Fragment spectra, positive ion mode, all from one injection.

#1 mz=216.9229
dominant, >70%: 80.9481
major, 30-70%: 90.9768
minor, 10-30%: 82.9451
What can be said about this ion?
Probably not a sample metabolite as such: salt cluster ion, C2O2ClF3Na3+. Elutes at 4.2 min.

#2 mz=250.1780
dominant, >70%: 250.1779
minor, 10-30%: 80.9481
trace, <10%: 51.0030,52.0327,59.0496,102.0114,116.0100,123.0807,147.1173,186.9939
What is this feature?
The ion is C13H25NNaO2+. Another ion of the same compound would help confirm this. Elutes at 4.2 min.

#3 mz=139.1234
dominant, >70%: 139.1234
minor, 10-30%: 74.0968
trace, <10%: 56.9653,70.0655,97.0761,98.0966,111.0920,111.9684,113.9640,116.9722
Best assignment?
Best ion formula, uncertain: C8H15N2+. This scan alone may not settle the call. Elutes at 4.3 min.
Annotated peaks: m/z 70.0655 C4H8N+ (C4H7N lost); m/z 74.0968 C4H12N+ (C4H3N lost); m/z 97.0761 C5H9N2+ (C3H6 lost); m/z 98.0966 C6H12N+ (C2H3N lost); m/z 111.0920 C6H11N2+ (C2H4 lost); m/z 139.1234 precursor

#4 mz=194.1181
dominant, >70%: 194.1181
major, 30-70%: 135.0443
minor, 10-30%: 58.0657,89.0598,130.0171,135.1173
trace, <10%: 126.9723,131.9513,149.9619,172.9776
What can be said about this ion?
Best ion formula, uncertain: C11H16NO2+. Elutes at 4.3 min.
Annotated peaks: m/z 58.0657 C3H8N+ (C8H8O2 lost); m/z 135.0443 C8H7O2+ (C3H9N lost); m/z 135.1173 C10H15+ (CHNO2 lost); m/z 194.1181 precursor
Ranked candidates for C11H16NO2 [M]+: (3-carboxyphenyl)methyl-trimethylazanium, C[N+](C)(C)Cc1cccc(C(=O)O)c1 39%; (4-carboxyphenyl)methyl-trimethylazanium, C[N+](C)(C)Cc1ccc(C(=O)O)cc1 5%; none of these 56%

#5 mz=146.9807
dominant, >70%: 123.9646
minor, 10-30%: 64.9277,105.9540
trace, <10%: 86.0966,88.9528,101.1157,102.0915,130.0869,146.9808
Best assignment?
Likely inorganic or metal-containing ion. Elutes at 4.4 min.

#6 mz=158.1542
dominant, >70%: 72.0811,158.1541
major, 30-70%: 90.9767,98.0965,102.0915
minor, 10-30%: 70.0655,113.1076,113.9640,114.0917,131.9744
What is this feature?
C9H20NO+; most likely C9H19NO as [M+H]+. No structure assigned. Elutes at 4.4 min.
Annotated peaks: m/z 70.0655 C4H8N+ (C5H12O lost); m/z 72.0811 C4H10N+ (C5H10O lost); m/z 98.0965 C6H12N+ (C3H8O lost); m/z 102.0915 C5H12NO+ (C4H8 lost); m/z 114.0917 C6H12NO+ (C3H8 lost); m/z 158.1541 precursor
Ranked candidates for C9H19NO [M+H]+: N-(2-methylpropyl)pentanamide, CCCCC(=O)NCC(C)C 11%; 3-methyl-N-(2-methylpropyl)butanamide, CC(C)CNC(=O)CC(C)C 8%; N,N-dibutylformamide, CCCCN(C=O)CCCC 4%; none of these 77%

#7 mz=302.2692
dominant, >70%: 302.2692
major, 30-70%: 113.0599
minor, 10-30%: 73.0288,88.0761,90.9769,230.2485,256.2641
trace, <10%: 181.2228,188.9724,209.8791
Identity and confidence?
Best ion formula, uncertain: C17H36NO3+. Elutes at 4.4 min.
Annotated peaks: m/z 73.0288 C3H5O2+; m/z 88.0761 C4H10NO+; m/z 113.0599 C6H9O2+ (C11H27NO lost); m/z 230.2485 C14H32NO+ (C3H4O2 lost); m/z 256.2641 C16H34NO+ (CH2O2 lost); m/z 302.2692 precursor

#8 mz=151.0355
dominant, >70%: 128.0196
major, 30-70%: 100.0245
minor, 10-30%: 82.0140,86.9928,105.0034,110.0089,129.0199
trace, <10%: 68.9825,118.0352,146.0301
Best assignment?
Probably not a sample metabolite as such: magnesium adduct ion, MgC5H7N2O2+. Elutes at 4.4 min.

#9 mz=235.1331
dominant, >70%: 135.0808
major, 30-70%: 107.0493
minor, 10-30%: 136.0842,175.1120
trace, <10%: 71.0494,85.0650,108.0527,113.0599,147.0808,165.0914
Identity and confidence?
C14H19O3+; most likely C14H18O3 as [M+H]+. No structure assigned. Elutes at 4.5 min.
Annotated peaks: m/z 71.0494 C4H7O+ (C10H12O2 lost); m/z 85.0650 C5H9O+ (C9H10O2 lost); m/z 107.0493 C7H7O+ (C7H12O2 lost); m/z 113.0599 C6H9O2+ (C8H10O lost); m/z 135.0808 C9H11O+ (C5H8O2 lost); m/z 147.0808 C10H11O+ (C4H8O2 lost); m/z 165.0914 C10H13O2+ (C4H6O lost); m/z 175.1120 C12H15O+ (C2H4O2 lost)

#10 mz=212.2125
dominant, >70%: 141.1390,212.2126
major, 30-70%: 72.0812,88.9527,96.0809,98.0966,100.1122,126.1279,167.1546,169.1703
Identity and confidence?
Best ion formula, uncertain: C12H26N3+. Elutes at 4.5 min.
Annotated peaks: m/z 72.0812 C4H10N+ (C8H16N2 lost); m/z 96.0809 C6H10N+ (C6H16N2 lost); m/z 98.0966 C6H12N+ (C6H14N2 lost); m/z 100.1122 C6H14N+ (C6H12N2 lost); m/z 126.1279 C8H16N+ (C4H10N2 lost); m/z 141.1390 C8H17N2+ (C4H9N lost); m/z 167.1546 C10H19N2+ (C2H7N lost); m/z 169.1703 C10H21N2+ (C2H5N lost); m/z 212.2126 precursor

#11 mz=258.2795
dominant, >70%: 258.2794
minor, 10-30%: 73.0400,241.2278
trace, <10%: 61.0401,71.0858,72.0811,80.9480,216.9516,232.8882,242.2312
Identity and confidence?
Best ion formula, uncertain: C16H36NO+. This scan alone may not settle the call. Elutes at 4.5 min.

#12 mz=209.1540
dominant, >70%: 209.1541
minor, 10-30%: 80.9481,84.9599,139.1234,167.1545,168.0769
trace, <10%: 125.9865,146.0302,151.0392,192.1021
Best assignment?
Best ion formula, uncertain: C13H21O2+. Another ion of the same compound would help confirm this. Elutes at 4.5 min.

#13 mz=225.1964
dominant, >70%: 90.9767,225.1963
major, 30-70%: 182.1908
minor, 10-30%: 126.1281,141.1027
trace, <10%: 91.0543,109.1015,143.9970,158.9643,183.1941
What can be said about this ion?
The ion is C13H25N2O+. This scan alone may not settle the call. Elutes at 4.5 min.

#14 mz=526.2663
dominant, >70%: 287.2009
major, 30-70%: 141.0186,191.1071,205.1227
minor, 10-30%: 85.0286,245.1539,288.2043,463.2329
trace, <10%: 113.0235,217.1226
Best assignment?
C26H40NO10+; most likely C26H36O10 as [M+NH4]+. No structure assigned. Likely class: Prenol lipids. Elutes at 4.5 min.
Annotated peaks: m/z 85.0286 C4H5O2+; m/z 113.0235 C5H5O3+; m/z 141.0186 C6H5O4+; m/z 191.1071 C12H15O2+; m/z 205.1227 C13H17O2+; m/z 217.1226 C14H17O2+; m/z 245.1539 C16H21O2+; m/z 287.2009 C19H27O2+; m/z 463.2329 C25H35O8+ (CH5NO2 lost)

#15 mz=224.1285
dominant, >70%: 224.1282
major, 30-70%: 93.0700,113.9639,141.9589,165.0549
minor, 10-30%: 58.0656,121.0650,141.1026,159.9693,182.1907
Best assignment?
The ion is C12H18NO3+. Elutes at 4.5 min.

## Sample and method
Organism: Homo sapiens
Mass spectrometer: Q Exactive
Sample metadata: material: serum
Data set: U19 T1000 Serum Untargeted Metabolomics
